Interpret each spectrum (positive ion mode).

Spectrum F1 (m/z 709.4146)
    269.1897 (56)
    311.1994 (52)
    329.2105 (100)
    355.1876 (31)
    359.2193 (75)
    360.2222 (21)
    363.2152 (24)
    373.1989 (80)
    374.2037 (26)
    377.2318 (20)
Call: Ion formula probably C38H61O12+. (p = 0.84). RT = 4.5 min.
Peak formulas, by exact mass: m/z 269.1897 C19H25O+; m/z 311.1994 C21H27O2+; m/z 329.2105 C21H29O3+; m/z 363.2152 C21H31O5+; m/z 373.1989 C22H29O5+; m/z 377.2318 C22H33O5+

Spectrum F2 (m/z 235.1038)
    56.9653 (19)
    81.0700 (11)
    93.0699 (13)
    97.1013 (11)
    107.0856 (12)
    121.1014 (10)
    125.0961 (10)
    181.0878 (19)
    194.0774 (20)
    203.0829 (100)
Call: Low-mass fragments fit 125.0961 C8H13O+, 107.0856 C8H11+, 97.1013 C7H13+, 93.0699 C7H9+, 81.0700 C6H9+. RT = 4.0 min

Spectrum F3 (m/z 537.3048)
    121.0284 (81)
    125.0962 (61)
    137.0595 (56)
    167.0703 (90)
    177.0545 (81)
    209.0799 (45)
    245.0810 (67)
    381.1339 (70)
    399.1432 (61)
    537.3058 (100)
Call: Ion formula probably C29H45O9+. (p = 0.59). RT = 4.2 min.
Peak formulas, by exact mass: m/z 121.0284 C7H5O2+; m/z 125.0962 C8H13O+; m/z 167.0703 C9H11O3+; m/z 177.0545 C10H9O3+; m/z 209.0799 C11H13O4+; m/z 245.0810 C14H13O4+; m/z 537.3058 C29H45O9+ precursor

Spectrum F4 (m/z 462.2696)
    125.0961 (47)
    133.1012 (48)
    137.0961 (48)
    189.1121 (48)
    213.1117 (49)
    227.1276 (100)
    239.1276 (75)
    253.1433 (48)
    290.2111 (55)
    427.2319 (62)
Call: C22H40NO9+; most likely C22H36O9 as [M+NH4]+. No structure assigned. (p = 0.86). RT = 4.1 min.
Peak formulas, by exact mass: m/z 125.0961 C8H13O+; m/z 133.1012 C10H13+; m/z 137.0961 C9H13O+; m/z 189.1121 C9H17O4+; m/z 213.1117 C11H17O4+; m/z 227.1276 C12H19O4+; m/z 239.1276 C13H19O4+; m/z 253.1433 C14H21O4+; m/z 427.2319 C22H35O8+ (loss of H2O + NH3)

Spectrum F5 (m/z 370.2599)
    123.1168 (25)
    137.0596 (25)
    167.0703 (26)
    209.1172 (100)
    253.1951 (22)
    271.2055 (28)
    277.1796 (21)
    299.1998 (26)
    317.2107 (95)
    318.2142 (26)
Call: C20H36NO5+; most likely C20H32O5 as [M+NH4]+. No structure assigned. A better scan would help confirm this. (p = 0.80). RT = 3.6 min.
Peak formulas, by exact mass: m/z 123.1168 C9H15+; m/z 167.0703 C9H11O3+; m/z 209.1172 C12H17O3+ (loss of C8H19NO2); m/z 253.1951 C19H25+ (loss of CH11NO5); m/z 271.2055 C19H27O+ (loss of CH9NO4); m/z 277.1796 C17H25O3+ (loss of C3H11NO2); m/z 299.1998 C20H27O2+ (loss of H9NO3); m/z 317.2107 C20H29O3+ (loss of 2 H2O + NH3)

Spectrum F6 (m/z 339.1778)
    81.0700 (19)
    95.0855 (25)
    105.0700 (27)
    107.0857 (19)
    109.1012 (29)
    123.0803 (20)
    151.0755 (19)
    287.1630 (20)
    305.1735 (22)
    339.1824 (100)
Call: Ion formula probably C18H27O6+. Another ion of the same compound would help confirm this. (p = 0.77). RT = 4.1 min.
Peak formulas, by exact mass: m/z 81.0700 C6H9+; m/z 95.0855 C7H11+; m/z 105.0700 C8H9+; m/z 107.0857 C8H11+; m/z 109.1012 C8H13+; m/z 123.0803 C8H11O+; m/z 151.0755 C9H11O2+ (loss of C9H16O4); m/z 339.1824 C18H27O6+ precursor

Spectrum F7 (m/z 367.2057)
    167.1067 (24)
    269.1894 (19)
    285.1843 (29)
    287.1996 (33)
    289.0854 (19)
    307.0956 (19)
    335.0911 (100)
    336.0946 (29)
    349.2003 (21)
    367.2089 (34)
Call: Unassigned. RT = 4.3 min

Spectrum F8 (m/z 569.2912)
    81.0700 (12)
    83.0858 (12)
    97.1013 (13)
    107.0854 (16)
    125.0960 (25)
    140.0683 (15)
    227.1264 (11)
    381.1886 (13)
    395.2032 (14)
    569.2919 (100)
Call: Ion formula probably C27H46NaO11+. RT = 4.4 min.
Peak formulas, by exact mass: m/z 81.0700 C6H9+; m/z 83.0858 C6H11+; m/z 97.1013 C7H13+; m/z 107.0854 C8H11+; m/z 125.0960 C8H13O+; m/z 227.1264 C10H20NaO4+; m/z 395.2032 C19H32NaO7+ (loss of C8H14O4); m/z 569.2919 C27H46NaO11+ precursor

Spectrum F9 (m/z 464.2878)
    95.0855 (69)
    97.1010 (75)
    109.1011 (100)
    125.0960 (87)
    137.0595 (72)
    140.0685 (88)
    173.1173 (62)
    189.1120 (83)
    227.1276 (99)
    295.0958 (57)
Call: Low-mass fragments fit 109.1011 C8H13+, 97.1010 C7H13+, 95.0855 C7H11+. RT = 3.8 min

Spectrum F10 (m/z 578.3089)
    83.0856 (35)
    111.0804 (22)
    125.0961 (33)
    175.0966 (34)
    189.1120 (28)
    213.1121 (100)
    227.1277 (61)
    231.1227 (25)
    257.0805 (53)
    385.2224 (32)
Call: Low-mass fragments fit 83.0856 C6H11+. Ranked ion formulas (unconfirmed): C27H49NO10P+ (100% of fragment height); C34H44NO7+ (100% of fragment height). RT = 4.4 min

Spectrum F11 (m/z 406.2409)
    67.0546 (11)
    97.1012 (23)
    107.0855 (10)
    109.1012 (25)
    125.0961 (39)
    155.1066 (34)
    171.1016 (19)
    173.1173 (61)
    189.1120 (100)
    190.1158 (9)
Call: Low-mass fragments fit 109.1012 C8H13+, 107.0855 C8H11+, 97.1012 C7H13+, 67.0546 C5H7+. Ranked ion formulas (unconfirmed): C19H36NO8+ (90% of fragment height). RT = 4.0 min

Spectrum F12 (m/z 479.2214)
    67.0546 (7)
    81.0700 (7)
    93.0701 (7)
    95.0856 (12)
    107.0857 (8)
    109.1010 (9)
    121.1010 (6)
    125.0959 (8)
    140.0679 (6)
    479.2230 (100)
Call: Ranked ion formulas (unconfirmed): C32H31O4+ (91% of fragment height); C20H35N2O11+ (95% of fragment height). If C32H31O4+: main product ions: 125.0959 C8H13O+, 121.1010 C9H13+, 109.1010 C8H13+, 107.0857 C8H11+, 95.0856 C7H11+, 93.0701 C7H9+, 81.0700 C6H9+, 67.0546 C5H7+. RT = 4.2 min

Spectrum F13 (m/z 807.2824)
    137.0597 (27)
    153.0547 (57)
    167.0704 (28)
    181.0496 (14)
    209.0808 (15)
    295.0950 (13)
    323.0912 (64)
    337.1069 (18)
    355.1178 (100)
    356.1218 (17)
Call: Low-mass fragments fit 153.0547 C8H9O3+. RT = 3.8 min

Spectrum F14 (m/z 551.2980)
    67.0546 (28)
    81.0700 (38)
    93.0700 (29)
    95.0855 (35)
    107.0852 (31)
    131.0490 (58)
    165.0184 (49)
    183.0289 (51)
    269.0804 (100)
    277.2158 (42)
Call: Low-mass fragments fit 107.0852 C8H11+, 95.0855 C7H11+, 93.0700 C7H9+, 81.0700 C6H9+, 67.0546 C5H7+. Ranked ion formulas (unconfirmed): C33H43O7+ (96% of fragment height); C31H44NaO7+ (96% of fragment height). RT = 4.4 min

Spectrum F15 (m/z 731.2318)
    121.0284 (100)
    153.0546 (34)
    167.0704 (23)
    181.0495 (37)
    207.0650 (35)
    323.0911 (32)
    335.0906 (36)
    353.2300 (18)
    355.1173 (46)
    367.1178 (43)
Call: Ranked ion formulas (unconfirmed): C39H39O14+ (96% of fragment height). If right, neutral C39H38O14, [M+H]+. If C39H39O14+: peaks explained: 367.1178 C21H19O6+, 355.1173 C20H19O6+, 335.0906 C20H15O5+, 323.0911 C19H15O5+, 207.0650 C11H11O4+, 181.0495 C9H9O4+, 167.0704 C9H11O3+, 153.0546 C8H9O3+, 121.0284 C7H5O2+. RT = 4.3 min

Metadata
Organism: Mus musculus
Mass spectrometer: Q Exactive
Study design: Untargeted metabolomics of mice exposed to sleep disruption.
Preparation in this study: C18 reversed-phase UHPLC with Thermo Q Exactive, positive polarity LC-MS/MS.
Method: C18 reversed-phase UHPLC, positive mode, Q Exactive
Treatment: sleep disruption (group not specified)
Strain: C57BL/6N
Title: ONR MouseStudy
